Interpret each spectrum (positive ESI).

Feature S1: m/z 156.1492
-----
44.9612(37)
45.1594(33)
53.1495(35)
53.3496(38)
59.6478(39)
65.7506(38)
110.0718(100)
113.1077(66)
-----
Ion formula C8H18N3+; adduct and structure open. This scan alone may not settle the call. Some main peaks are unassigned, so the spectrum may be mixed. The spectrum may be mixed. It comes off at 774 s. Collision energy 50.

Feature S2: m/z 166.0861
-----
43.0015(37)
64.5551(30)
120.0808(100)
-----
Neutral losses: CH2O2 to 120.0808. Likely formula C9H11NO2 ([M+H]+, ion C9H12NO2+). This scan alone may not settle the call. It comes off at 772 s. Collision energy 50.
Candidates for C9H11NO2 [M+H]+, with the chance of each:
  Phenylalanine, NC(Cc1ccccc1)C(=O)O: 13%
  other: 87%

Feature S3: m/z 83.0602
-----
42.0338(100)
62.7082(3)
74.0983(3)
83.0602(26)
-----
Ion formula C4H7N2+; adduct and structure open. This scan alone may not settle the call. It comes off at 772 s. Collision energy 50.

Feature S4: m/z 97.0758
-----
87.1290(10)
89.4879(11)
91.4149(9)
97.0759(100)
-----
Ion formula C5H9N2+; adduct and structure open. This scan alone may not settle the call. It comes off at 774 s. Collision energy 50.

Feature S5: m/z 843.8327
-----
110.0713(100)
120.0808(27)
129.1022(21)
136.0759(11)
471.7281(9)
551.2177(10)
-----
Low-mass fragments fit 129.1022 C6H13N2O+, 120.0808 C8H10N+, 110.0713 C5H8N3+. The spectrum may be mixed. It comes off at 774 s. Collision energy 50.

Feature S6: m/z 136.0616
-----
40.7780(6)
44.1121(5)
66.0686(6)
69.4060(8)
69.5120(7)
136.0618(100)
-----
Ion formula C5H6N5+; adduct and structure open. This scan alone may not settle the call. It comes off at 773 s. Collision energy 50.

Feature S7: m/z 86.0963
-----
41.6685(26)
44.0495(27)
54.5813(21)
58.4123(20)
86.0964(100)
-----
Neutral losses: C3H6 to 44.0495. Ion formula C5H12N+; adduct and structure open. This scan alone may not settle the call. It comes off at 773 s. Collision energy 50.

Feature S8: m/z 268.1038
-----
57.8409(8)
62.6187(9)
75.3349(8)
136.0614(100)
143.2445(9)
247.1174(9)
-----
Neutral losses: C5H8O4 to 136.0614. Ion formula C10H14N5O4+; adduct and structure open. This scan alone may not settle the call. It comes off at 772 s. Collision energy 50.
Candidates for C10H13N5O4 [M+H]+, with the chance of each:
  2-(hydroxymethyl)-5-(2-imino-1H-purin-9-yl)oxolane-3,4-diol, N=c1nc2c(c[nH]1)ncn2C1OC(CO)C(O)C1O: 9%
  Adenosine, Nc1ncnc2c1ncn2C1OC(CO)C(O)C1O: 4%
  2-(6-aminopurin-9-yl)oxane-3,4,5-triol, Nc1ncnc2c1ncn2C1OCC(O)C(O)C1O: 3%
  other: 84%

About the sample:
Organism or sample type: Homo sapiens (uninfected)
MS platform: Thermo Orbitrap Exploris 240
Material: red blood cells
Health: uninfected
Time: 8 h
Treatment: vehicle (DMSO)
This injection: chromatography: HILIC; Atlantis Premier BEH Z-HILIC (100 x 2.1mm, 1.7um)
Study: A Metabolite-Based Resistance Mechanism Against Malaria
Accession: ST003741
